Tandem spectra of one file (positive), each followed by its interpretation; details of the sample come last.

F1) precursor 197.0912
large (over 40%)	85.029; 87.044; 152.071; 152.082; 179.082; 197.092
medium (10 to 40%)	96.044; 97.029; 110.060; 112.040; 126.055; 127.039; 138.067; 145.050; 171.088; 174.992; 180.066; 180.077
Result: Precursor loses NH3 to 180.066, H2O to 179.082, CH3NO to 152.071. Small ions: 152.082 C7H10N3O+, 152.071 C8H10NO2+, 138.067 C6H8N3O+, 127.039 C6H7O3+, 126.055 C6H8NO2+, 110.060 C6H8NO+, 87.044 C4H7O2+, 85.029 C4H5O2+. Observed at 22 s.

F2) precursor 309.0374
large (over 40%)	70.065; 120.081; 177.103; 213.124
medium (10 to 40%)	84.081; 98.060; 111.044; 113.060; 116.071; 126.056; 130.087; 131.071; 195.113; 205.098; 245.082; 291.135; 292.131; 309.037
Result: Small ions: 131.071 C6H11O3+, 130.087 C6H12NO2+, 126.056 C6H8NO2+, 116.071 C5H10NO2+, 113.060 C6H9O2+, 98.060 C5H8NO+, 84.081 C5H10N+, 70.065 C4H8N+. Observed at 39 s.

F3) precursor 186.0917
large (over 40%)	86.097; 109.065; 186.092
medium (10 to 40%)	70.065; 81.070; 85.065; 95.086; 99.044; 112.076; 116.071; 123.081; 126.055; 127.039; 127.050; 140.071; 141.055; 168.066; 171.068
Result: Fragment formulas: 109.065 C7H9O+, 81.070 C6H9+, 70.065 C4H8N+. Ion C12H12NO+, likely [M+H]+ of C12H11NO; structure open. Observed at 34 s.

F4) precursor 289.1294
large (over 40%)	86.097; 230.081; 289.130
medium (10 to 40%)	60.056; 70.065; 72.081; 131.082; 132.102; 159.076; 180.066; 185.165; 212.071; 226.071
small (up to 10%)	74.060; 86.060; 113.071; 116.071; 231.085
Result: Ranked ion formulas (unconfirmed): C14H17N4O3+ (score 0.83, explains 80%). Top candidate: [M+H]+ of C14H16N4O3. If C14H17N4O3+: main product ions: 230.081 C13H12NO3+, 131.082 C5H11N2O2+, 86.097 C5H12N+. Observed at 44 s.

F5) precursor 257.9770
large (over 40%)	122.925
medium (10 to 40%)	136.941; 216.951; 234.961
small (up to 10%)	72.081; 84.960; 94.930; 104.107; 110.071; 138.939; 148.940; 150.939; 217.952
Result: Reads as inorganic or metal-containing ion. (p = 0.80). Observed at 14 s.

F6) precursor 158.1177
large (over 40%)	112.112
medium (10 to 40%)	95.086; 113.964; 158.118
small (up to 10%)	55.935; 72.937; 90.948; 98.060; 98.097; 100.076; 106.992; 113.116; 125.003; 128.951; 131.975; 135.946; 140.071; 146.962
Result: Precursor loses CH2O2 to 112.112. Fragment formulas: 112.112 C7H14N+, 100.076 C5H10NO+, 98.060 C5H8NO+, 95.086 C7H11+. Ion C8H16NO2+, likely [M+H]+ of C8H15NO2; structure open. (p = 0.89). Observed at 38 s.
Structure candidates for C8H15NO2 [M+H]+, most likely first: 2-aminooct-5-enoic acid, CCC=CCCC(N)C(=O)O: 47% | other: 53%

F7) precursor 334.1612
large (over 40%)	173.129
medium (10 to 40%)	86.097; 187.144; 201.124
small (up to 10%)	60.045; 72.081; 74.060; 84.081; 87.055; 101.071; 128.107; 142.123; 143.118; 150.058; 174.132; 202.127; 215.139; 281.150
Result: Fragment formulas: 201.124 C9H17N2O3+, 187.144 C9H19N2O2+, 173.129 C8H17N2O2+, 86.097 C5H12N+. Ion C13H24N3O7+, likely [M+H]+ of C13H23N3O7; structure open. Likely class: Polypeptides. (p = 0.98). Observed at 29 s.
Structure candidates for C13H23N3O7 [M+H]+, most likely first: Ser-Leu-Asp, CC(C)CC(NC(=O)C(N)CO)C(=O)NC(CC(=O)O)C(=O)O: 11% | Ser-Ile-Asp, CCC(C)C(NC(=O)C(N)CO)C(=O)NC(CC(=O)O)C(=O)O: 3% | other: 86%

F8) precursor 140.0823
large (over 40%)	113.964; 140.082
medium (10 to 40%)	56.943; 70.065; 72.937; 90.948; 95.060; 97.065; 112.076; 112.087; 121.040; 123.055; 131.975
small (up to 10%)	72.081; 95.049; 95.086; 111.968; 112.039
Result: Precursor loses NH3 to 123.055, CO to 112.087, CH3NO to 95.060. Best ion formula, uncertain: C6H10N3O+. This ion alone may not settle the call. Observed at 25 s.

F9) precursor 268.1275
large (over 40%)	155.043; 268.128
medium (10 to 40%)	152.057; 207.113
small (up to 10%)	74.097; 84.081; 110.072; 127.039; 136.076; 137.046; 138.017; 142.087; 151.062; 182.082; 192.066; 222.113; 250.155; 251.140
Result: Ion C10H19N3NaO4+, likely [M+Na]+ of C10H19N3O4; structure open. Likely class: Carboxylic acids and derivatives. This ion alone may not settle the call. (p = 0.81). Observed at 34 s.

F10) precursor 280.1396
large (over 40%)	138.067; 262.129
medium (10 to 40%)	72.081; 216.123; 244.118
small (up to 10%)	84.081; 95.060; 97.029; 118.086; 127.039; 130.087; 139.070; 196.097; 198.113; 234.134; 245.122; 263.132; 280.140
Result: Precursor loses H2O to 262.129, 2 H2O to 244.118, CH2O2 + H2O to 216.123. Main product ions: 262.129 C11H20NO6+, 244.118 C11H18NO5+, 216.123 C10H18NO4+, 72.081 C4H10N+. Ion C11H22NO7+, likely [M+H]+ of C11H21NO7; structure open. Observed at 19 s.

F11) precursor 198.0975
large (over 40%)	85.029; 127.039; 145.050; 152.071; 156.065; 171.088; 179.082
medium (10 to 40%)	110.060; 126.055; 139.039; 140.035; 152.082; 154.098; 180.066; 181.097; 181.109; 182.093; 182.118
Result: Precursor loses HCN to 171.088. Peaks explained: 127.039 C6H7O3+, 85.029 C4H5O2+. Best ion formula, uncertain: C6H16NO6+. Observed at 19 s.

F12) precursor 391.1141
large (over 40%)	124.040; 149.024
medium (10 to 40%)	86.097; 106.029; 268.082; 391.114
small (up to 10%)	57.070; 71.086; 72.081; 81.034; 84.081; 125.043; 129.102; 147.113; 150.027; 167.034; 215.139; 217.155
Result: Assigned ions: 149.024 C8H5O3+, 124.040 C6H6NO2+, 106.029 C6H4NO+. Tentatively O=C(OC1C(O)C(O)C(OC(=O)c2cccnc2)C(O)C1O)c1cccnc1 or a related isomer (C18H18N2O8, [M+H]+). Likely class: Pyridines and derivatives. (p = 0.52). Observed at 30 s.
Structure candidates for C18H18N2O8 [M+H]+, most likely first: O=C(OC1C(O)C(O)C(OC(=O)c2cccnc2)C(O)C1O)c1cccnc1: 13% | O=C(OCC1OC(OC(=O)c2cccnc2)C(O)C(O)C1O)c1cccnc1 (in silico): 4% | other: 83%

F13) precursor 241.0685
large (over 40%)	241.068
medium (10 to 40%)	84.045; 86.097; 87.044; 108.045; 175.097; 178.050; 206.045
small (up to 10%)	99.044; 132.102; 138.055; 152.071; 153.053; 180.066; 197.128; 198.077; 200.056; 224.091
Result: Small ions: 138.055 C7H8NO2+, 108.045 C6H6NO+, 99.044 C5H7O2+, 87.044 C4H7O2+, 84.045 C4H6NO+. Observed at 42 s.

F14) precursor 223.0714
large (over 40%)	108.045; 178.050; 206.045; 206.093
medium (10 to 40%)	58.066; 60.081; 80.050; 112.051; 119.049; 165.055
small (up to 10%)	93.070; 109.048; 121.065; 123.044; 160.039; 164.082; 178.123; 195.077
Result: Precursor loses NH3 to 206.045, CH3NO to 178.050. Peaks explained: 206.045 C10H8NO4+, 178.050 C9H8NO3+, 165.055 C9H9O3+, 108.045 C6H6NO+. Ion C10H11N2O4+, likely [M+H]+ of C10H10N2O4; structure open. (p = 0.70). Observed at 28 s.

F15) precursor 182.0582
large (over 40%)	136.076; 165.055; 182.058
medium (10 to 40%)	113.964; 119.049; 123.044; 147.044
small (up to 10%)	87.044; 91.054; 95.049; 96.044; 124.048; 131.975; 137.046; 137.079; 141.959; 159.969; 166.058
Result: Small ions: 123.044 C7H7O2+, 91.054 C7H7+, 87.044 C4H7O2+. Observed at 17 s.

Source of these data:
Organism or sample type: Homo sapiens
Acquired on: Q Exactive
Study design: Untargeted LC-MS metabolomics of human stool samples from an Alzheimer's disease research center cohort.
This injection: material: stool
Project: U19 Stanford ADRC Samples
Keywords: metabolomics, stool samples
